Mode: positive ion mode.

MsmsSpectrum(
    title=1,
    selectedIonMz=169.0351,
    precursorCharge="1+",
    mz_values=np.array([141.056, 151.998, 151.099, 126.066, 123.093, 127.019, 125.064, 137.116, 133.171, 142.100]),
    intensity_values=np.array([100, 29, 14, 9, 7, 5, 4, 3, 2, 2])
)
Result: Ion formula probably C5H5N4O3+. This scan alone may not settle the call. Much of the strong signal is not assigned to this ion. tR 3.8 min.

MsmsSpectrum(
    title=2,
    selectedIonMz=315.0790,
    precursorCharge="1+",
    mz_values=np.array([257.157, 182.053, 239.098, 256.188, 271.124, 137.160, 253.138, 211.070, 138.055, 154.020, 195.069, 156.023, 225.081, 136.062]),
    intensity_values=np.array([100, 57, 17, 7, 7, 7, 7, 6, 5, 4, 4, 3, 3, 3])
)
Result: The ion is C10H16N2NaO8+. This scan alone may not settle the call. Much of the strong signal is not assigned to this ion. tR 4.0 min.

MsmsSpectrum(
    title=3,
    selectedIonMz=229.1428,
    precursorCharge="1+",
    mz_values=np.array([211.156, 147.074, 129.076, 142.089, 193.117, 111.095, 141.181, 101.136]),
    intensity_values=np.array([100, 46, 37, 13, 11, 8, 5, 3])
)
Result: Ion formula probably C12H21O4+. This scan alone may not settle the call. Much of the strong signal is not assigned to this ion. tR 4.8 min.

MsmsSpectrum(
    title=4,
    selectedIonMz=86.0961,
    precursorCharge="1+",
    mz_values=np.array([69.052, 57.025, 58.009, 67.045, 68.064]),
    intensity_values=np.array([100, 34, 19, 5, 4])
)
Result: The ion is C5H12N+. This scan alone may not settle the call. Much of the strong signal is not assigned to this ion. tR 5.1 min.

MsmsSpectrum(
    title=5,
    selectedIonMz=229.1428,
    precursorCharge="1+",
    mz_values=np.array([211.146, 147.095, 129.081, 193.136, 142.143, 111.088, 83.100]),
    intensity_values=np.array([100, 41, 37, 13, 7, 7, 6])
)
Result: The ion is C12H21O4+. This scan alone may not settle the call. Much of the strong signal is not assigned to this ion. tR 5.7 min.

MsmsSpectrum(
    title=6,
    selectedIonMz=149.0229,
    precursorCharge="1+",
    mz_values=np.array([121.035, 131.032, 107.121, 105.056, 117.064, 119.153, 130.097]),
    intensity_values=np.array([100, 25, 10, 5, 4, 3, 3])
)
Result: Ion formula probably C8H5O3+. This scan alone may not settle the call. Much of the strong signal is not assigned to this ion. tR 6.3 min.

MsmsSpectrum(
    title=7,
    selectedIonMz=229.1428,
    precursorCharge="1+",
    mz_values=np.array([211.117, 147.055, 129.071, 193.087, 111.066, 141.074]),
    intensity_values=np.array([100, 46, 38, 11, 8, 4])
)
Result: The ion is C12H21O4+. This scan alone may not settle the call. Much of the strong signal is not assigned to this ion. tR 6.8 min.

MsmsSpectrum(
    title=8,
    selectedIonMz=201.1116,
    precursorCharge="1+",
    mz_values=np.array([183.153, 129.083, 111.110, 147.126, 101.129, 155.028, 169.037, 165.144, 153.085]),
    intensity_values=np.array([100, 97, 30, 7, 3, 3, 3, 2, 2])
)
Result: Ion formula probably C10H17O4+. This scan alone may not settle the call. Much of the strong signal is not assigned to this ion. tR 6.8 min.

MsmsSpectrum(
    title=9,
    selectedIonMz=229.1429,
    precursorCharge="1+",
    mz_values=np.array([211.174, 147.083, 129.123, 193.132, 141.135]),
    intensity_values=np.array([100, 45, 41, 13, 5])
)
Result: Ion formula probably C12H21O4+. This scan alone may not settle the call. Much of the strong signal is not assigned to this ion. tR 7.2 min.

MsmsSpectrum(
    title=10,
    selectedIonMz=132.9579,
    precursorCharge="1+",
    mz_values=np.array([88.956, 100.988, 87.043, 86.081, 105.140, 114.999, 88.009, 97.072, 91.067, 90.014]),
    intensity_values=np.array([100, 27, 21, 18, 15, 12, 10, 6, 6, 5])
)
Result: Reads as inorganic or metal-containing ion. This scan alone may not settle the call. Estimated probability 0.67. tR 7.7 min.

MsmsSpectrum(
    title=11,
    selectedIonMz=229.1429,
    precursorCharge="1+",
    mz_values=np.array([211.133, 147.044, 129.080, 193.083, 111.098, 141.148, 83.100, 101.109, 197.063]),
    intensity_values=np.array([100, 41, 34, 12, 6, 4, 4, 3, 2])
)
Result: Ion formula probably C12H21O4+. This scan alone may not settle the call. Estimated probability 0.85. tR 7.9 min.
Fragment ions: 211.133 C12H19O3+

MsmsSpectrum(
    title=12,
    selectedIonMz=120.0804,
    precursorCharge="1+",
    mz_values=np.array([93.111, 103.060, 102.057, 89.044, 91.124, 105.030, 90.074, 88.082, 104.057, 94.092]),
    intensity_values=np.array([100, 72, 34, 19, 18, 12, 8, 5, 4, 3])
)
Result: Ion formula probably C8H10N+. This scan alone may not settle the call. Much of the strong signal is not assigned to this ion. tR 7.9 min.

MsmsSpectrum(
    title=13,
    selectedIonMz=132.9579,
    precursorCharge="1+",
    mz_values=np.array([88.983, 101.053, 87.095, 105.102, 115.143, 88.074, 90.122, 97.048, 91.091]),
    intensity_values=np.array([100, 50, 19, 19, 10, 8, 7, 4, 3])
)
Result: Reads as inorganic or metal-containing ion. This scan alone may not settle the call. Estimated probability 0.63. tR 8.4 min.

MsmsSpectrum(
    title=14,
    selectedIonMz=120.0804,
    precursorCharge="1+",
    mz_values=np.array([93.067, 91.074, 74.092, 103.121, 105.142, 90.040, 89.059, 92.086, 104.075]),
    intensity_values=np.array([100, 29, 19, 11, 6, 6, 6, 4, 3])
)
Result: Ion formula probably C8H10N+. This scan alone may not settle the call. Much of the strong signal is not assigned to this ion. tR 8.4 min.

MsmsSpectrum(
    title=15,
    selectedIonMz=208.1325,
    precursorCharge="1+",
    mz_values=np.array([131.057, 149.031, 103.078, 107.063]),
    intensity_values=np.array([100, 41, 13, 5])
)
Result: Ion formula probably C12H18NO2+. This scan alone may not settle the call. Much of the strong signal is not assigned to this ion. tR 8.5 min.

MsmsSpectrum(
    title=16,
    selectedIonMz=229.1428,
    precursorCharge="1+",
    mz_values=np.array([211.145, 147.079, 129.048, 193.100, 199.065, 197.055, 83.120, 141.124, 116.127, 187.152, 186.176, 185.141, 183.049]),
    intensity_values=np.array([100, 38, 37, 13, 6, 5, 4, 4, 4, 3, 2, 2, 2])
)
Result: Ion formula probably C12H21O4+. This scan alone may not settle the call. Much of the strong signal is not assigned to this ion. tR 8.5 min.

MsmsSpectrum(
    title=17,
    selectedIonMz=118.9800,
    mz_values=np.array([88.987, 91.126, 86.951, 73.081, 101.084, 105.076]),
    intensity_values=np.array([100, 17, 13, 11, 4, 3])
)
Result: Reads as inorganic or metal-containing ion. This scan alone may not settle the call. Estimated probability 0.78. tR 8.7 min.

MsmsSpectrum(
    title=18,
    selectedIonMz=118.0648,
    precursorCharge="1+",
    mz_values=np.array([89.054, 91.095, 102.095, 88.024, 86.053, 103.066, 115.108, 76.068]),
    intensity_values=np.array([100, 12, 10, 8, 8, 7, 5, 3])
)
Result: Ion formula probably C8H8N+. This scan alone may not settle the call. Much of the strong signal is not assigned to this ion. tR 9.0 min.

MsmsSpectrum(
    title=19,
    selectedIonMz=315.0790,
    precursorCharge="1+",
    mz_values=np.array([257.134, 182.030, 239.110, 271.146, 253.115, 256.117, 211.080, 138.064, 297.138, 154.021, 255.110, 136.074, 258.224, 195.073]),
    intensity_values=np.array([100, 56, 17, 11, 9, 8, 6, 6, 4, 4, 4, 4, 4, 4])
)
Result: Ion formula probably C10H16N2NaO8+. This scan alone may not settle the call. Much of the strong signal is not assigned to this ion. tR 9.1 min.

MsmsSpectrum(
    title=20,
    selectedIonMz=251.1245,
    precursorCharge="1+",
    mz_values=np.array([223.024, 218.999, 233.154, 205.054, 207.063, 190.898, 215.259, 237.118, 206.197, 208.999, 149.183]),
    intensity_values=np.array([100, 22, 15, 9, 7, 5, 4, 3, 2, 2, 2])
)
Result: Ion formula probably C12H20NaO4+. This ion alone may not settle the call. Much of the strong signal is not assigned to this ion. tR 9.2 min.

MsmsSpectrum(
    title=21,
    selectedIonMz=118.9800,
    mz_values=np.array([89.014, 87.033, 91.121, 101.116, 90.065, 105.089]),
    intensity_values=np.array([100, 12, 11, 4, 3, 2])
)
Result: Reads as inorganic or metal-containing ion. This scan alone may not settle the call. Estimated probability 0.78. tR 9.3 min.

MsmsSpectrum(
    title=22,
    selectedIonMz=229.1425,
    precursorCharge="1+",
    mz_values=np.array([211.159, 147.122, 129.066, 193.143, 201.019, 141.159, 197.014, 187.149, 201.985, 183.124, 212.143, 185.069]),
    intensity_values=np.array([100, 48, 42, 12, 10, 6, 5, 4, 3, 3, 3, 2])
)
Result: Ion formula probably C12H21O4+. This scan alone may not settle the call. Much of the strong signal is not assigned to this ion. tR 9.4 min.

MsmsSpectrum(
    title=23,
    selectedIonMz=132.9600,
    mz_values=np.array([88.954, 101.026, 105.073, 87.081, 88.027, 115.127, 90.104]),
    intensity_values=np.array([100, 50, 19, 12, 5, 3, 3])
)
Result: Reads as inorganic or metal-containing ion. This scan alone may not settle the call. Estimated probability 0.78. tR 9.5 min.

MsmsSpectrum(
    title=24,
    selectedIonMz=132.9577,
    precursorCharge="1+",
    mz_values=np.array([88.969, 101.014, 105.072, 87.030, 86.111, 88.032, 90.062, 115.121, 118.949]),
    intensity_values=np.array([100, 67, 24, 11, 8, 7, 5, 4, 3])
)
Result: Reads as inorganic or metal-containing ion. This scan alone may not settle the call. Estimated probability 0.63. tR 9.6 min.

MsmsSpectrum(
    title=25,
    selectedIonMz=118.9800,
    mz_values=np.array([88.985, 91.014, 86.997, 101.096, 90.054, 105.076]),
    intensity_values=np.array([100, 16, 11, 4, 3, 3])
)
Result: Reads as inorganic or metal-containing ion. This scan alone may not settle the call. Estimated probability 0.78. tR 9.9 min.

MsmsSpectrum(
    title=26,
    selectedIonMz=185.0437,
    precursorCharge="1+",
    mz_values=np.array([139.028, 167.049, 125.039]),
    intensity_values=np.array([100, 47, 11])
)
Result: The ion is C8H9O5+. This scan alone may not settle the call. Much of the strong signal is not assigned to this ion. tR 9.9 min.

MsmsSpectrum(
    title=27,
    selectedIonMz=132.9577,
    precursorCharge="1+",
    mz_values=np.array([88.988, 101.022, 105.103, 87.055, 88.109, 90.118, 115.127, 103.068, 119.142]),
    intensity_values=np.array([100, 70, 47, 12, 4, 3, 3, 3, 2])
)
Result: Reads as inorganic or metal-containing ion. This scan alone may not settle the call. Estimated probability 0.70. tR 10.0 min.

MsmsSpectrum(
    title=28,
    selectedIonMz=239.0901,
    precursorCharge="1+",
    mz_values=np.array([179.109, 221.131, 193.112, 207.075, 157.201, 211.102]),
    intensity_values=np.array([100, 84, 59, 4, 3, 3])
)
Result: Ion formula probably C12H15O5+. This scan alone may not settle the call. Much of the strong signal is not assigned to this ion. tR 10.4 min.

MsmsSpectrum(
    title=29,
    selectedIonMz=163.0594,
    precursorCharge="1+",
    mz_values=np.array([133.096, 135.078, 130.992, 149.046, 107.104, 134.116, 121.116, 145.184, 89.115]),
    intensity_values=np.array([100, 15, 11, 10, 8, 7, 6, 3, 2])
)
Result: Ion formula probably C6H11O5+. This scan alone may not settle the call. Much of the strong signal is not assigned to this ion. tR 10.5 min.

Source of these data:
Sample origin: Homo sapiens
MS platform: LTQ Orbitrap Velos (Thermo Scientific)
Sample: material: maternal plasma
Project: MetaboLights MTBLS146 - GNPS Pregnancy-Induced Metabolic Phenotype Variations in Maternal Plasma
